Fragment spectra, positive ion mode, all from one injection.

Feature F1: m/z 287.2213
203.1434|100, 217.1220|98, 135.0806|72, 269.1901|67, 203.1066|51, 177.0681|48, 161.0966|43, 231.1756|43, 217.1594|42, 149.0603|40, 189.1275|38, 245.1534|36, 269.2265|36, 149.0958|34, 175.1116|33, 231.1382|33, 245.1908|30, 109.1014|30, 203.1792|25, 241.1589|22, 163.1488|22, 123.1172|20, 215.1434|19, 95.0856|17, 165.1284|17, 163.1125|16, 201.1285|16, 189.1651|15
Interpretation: Tentative composition C16H31O4+. This scan alone may not settle the call. It comes off at 1066 s.

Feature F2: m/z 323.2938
123.1168|100 = C9H15+, 252.0894|95, 109.1011|92 = C8H13+, 95.0853|61 = C7H11+, 137.1326|39 = C10H17+, 151.1483|37 = C11H19+, 121.1011|31 = C9H13+, 97.1011|29 = C7H13+, 135.1167|27 = C10H15+, 211.1672|24, 265.2523|19 = C18H33O+ (loss of C3H6O), 111.1166|19 = C8H15+, 107.0853|18 = C8H11+, 137.0965|18 = C9H13O+, 149.1326|17 = C11H17+, 281.2844|17 = C19H37O+ (loss of C2H2O), 165.1637|16 = C12H21+, 163.1480|16 = C12H19+, 125.0957|15 = C8H13O+, 111.0802|14 = C7H11O+, 305.2458|14, 99.0803|13 = C6H11O+, 265.0977|13, 123.0804|13 = C8H11O+, 191.1802|12 = C14H23+, 139.1117|12 = C9H15O+, 267.1584|11, 308.1513|10
Interpretation: Tentative composition C21H39O2+. This scan alone may not settle the call. Confidence 0.77. It comes off at 1117 s.

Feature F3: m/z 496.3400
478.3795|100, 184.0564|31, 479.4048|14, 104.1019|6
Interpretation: Ion formula C24H51NO7P+; adduct and structure open. This scan alone may not settle the call. Much of the strong signal is not assigned to this ion. It comes off at 1032 s.

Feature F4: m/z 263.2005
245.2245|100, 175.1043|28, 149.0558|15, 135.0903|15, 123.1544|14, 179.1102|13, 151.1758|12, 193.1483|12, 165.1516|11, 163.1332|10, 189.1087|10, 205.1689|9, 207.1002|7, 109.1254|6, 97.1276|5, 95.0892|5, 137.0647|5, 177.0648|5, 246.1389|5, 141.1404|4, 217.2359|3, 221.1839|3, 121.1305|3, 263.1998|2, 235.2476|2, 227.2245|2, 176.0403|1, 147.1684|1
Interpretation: Ion formula C17H27O2+; adduct and structure open. This scan alone may not settle the call. Much of the strong signal is not assigned to this ion. It comes off at 1096 s.

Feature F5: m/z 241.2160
199.9662|100, 205.1953|73 = C15H25+ (loss of 2 H2O), 109.1014|70 = C8H13+, 121.1012|68 = C9H13+, 213.1278|60, 223.2046|59 = C15H27O+ (loss of H2O), 111.1165|56 = C8H15+, 97.1009|49 = C7H13+, 123.1169|47 = C9H15+, 223.1297|44, 149.1323|44, 95.0855|42 = C7H11+, 153.1275|42 = C10H17O+ (loss of C5H12O), 135.1170|37, 185.1332|30, 167.1434|30 = C11H19O+ (loss of C4H10O), 139.1112|28 = C9H15O+, 137.1325|27 = C10H17+, 111.0805|26 = C7H11O+, 205.1233|26, 163.1473|25 = C12H19+ (loss of C3H10O2), 199.1103|25, 165.1636|24 = C12H21+ (loss of C3H8O2), 185.0945|24, 195.1358|24, 213.0910|22, 155.1537|20, 154.1573|20
Interpretation: Likely formula C15H28O2 ([M+H]+, ion C15H29O2+). Confidence 0.94. It comes off at 1036 s.

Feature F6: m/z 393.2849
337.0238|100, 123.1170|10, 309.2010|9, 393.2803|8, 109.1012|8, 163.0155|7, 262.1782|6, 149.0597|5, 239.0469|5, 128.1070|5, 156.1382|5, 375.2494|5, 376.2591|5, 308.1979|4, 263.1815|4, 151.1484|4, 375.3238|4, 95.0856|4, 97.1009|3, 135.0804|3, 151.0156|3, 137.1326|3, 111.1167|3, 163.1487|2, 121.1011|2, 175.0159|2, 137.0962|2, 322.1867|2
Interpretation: Low-mass fragments fit 123.1170 C9H15+, 109.1012 C8H13+. No confident formula. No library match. It comes off at 1133 s.

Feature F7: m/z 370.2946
121.0648|100 = C8H9O+, 165.0910|85 = C10H13O2+, 149.0597|79 = C9H9O2+, 135.0808|34 = C9H11O+, 150.0631|31, 227.1278|28 = C12H19O4+, 106.0861|24 = C4H12NO2+, 136.0836|23, 95.0851|22 = C7H11+, 123.1166|17 = C9H15+, 109.1014|17 = C8H13+, 352.3199|15, 352.3602|15, 281.2478|14 = C18H33O2+ (loss of C3H7NO2), 181.0263|14, 164.1148|13, 149.0967|12 = C10H13O+, 133.0866|12, 324.3285|12, 163.1112|11 = C11H15O+, 198.0865|10, 97.1009|10 = C7H13+, 313.1901|9, 209.0029|9, 342.9725|9, 95.8768|8, 221.1021|8, 320.2888|7
Interpretation: Tentative composition C21H40NO4+. This scan alone may not settle the call. Confidence 0.85. It comes off at 1078 s.

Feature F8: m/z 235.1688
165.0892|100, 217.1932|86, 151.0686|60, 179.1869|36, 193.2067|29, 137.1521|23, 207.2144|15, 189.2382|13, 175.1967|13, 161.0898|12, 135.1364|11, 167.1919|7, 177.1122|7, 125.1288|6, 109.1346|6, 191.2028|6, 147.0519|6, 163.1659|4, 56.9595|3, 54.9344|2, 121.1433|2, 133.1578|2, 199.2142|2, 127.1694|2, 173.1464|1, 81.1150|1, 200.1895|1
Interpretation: Ion formula C15H23O2+; adduct and structure open. This scan alone may not settle the call. Much of the strong signal is not assigned to this ion. It comes off at 1117 s.

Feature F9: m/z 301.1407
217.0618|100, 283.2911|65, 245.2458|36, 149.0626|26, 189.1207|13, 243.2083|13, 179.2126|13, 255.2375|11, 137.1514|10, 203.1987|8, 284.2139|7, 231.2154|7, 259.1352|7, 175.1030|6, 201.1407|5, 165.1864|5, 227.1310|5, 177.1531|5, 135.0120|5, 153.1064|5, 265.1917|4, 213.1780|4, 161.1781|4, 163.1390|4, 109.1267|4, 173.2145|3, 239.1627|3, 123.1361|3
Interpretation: Tentative composition C16H22NaO4+. Much of the strong signal is not assigned to this ion. It comes off at 1042 s.

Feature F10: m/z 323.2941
323.2946|100 = C21H39O2+ precursor, 123.1169|58 = C9H15+, 109.1011|40 = C8H13+, 252.0895|29, 305.2842|21 = C21H37O+ (loss of H2O), 95.0853|18 = C7H11+, 305.2472|18, 265.2528|15 = C18H33O+ (loss of C3H6O), 191.1795|14 = C14H23+, 151.1484|14 = C11H19+, 165.1640|14 = C12H21+, 149.1325|12 = C11H17+, 137.1326|12 = C10H17+, 121.1011|12 = C9H13+, 177.1637|12 = C13H21+, 163.1483|11 = C12H19+, 267.1594|11, 281.2841|10 = C19H37O+ (loss of C2H2O), 111.1166|9 = C8H15+, 97.1011|8 = C7H13+, 135.1168|7 = C10H15+, 123.0808|7 = C8H11O+, 107.0853|7 = C8H11+, 287.2724|7 = C21H35+ (loss of 2 H2O), 139.1117|6 = C9H15O+, 155.1072|6 = C9H15O2+, 179.1427|6 = C12H19O+, 113.0594|6 = C6H9O2+
Interpretation: Tentative composition C21H39O2+. This scan alone may not settle the call. Confidence 0.72. It comes off at 1055 s.

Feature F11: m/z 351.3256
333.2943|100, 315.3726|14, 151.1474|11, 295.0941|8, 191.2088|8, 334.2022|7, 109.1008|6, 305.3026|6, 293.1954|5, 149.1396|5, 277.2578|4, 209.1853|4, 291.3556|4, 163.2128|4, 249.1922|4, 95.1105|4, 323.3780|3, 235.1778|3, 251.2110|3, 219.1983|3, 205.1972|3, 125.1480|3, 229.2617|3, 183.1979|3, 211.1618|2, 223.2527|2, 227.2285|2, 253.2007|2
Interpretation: Tentative composition C23H43O2+. This scan alone may not settle the call. Much of the strong signal is not assigned to this ion. It comes off at 1028 s.

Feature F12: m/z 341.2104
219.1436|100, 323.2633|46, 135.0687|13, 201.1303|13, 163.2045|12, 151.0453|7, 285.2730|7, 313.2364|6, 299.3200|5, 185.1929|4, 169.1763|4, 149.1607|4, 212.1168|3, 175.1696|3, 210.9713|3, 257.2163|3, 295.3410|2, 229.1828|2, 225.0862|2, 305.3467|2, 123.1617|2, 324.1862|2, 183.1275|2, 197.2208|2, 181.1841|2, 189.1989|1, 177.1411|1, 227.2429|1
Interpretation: Tentative composition C22H29O3+. Much of the strong signal is not assigned to this ion. It comes off at 1045 s.

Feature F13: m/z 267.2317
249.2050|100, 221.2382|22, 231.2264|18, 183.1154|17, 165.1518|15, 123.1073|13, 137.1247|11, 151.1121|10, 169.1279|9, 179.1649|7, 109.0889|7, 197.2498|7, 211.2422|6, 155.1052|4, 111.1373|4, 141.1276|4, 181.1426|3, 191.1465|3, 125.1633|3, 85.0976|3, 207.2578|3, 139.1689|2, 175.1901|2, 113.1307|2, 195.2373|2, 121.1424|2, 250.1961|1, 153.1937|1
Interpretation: Ion formula C17H31O2+; adduct and structure open. This scan alone may not settle the call. Much of the strong signal is not assigned to this ion. It comes off at 1107 s.

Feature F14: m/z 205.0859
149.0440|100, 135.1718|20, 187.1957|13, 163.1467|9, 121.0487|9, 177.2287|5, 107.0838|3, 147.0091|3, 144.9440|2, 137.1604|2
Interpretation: Tentative composition C12H13O3+. This scan alone may not settle the call. Much of the strong signal is not assigned to this ion. It comes off at 1023 s.

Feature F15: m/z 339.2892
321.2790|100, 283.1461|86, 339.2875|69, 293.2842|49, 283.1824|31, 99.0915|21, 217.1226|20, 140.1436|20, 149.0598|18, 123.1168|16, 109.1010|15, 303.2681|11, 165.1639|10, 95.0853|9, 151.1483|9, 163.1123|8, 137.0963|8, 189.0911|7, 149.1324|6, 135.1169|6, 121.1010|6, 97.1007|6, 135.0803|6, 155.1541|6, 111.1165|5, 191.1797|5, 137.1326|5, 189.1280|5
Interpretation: Ion formula C21H39O3+; adduct and structure open. It comes off at 1026 s.

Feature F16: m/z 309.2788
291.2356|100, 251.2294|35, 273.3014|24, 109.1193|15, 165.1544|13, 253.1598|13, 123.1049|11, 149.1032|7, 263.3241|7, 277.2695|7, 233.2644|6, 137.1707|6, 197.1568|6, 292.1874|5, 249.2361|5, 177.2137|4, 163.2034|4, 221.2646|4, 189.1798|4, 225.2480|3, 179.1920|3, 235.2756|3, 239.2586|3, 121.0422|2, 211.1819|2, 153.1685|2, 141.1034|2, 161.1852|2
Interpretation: Ion formula C20H37O2+; adduct and structure open. This scan alone may not settle the call. Much of the strong signal is not assigned to this ion. It comes off at 1026 s.

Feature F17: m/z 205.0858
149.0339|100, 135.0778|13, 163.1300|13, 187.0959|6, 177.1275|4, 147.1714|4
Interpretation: Tentative composition C12H13O3+. This scan alone may not settle the call. Much of the strong signal is not assigned to this ion. It comes off at 1091 s.

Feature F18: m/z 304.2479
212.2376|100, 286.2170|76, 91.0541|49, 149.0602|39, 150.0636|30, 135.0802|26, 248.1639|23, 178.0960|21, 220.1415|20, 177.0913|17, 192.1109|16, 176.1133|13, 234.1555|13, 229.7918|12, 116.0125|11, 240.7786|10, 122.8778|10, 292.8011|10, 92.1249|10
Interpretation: Tentative composition C16H34NO4+. This scan alone may not settle the call. It comes off at 1068 s.

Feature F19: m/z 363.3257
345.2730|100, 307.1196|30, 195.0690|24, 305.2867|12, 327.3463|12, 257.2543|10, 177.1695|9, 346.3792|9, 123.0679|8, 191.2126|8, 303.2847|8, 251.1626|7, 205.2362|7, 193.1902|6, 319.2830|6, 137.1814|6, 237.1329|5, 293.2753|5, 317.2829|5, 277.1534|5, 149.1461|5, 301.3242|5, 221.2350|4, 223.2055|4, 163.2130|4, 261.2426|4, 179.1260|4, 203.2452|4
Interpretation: Tentative composition C24H43O2+. This scan alone may not settle the call. Much of the strong signal is not assigned to this ion. It comes off at 1047 s.

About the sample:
Sample origin: Homo sapiens
Acquired on: LTQ Orbitrap Velos
Study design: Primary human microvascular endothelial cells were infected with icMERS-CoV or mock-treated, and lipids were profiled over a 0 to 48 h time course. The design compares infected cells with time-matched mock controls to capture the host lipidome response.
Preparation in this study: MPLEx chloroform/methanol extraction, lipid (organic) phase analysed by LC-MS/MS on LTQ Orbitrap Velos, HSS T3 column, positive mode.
Sample metadata: extract: MPLEx chloroform phase (lipids); material: primary human microvascular endothelial cells; method: lipidomics, positive mode, HSS T3 column, LTQ Orbitrap Velos; treatment: mock infection; time: 48 h
Study: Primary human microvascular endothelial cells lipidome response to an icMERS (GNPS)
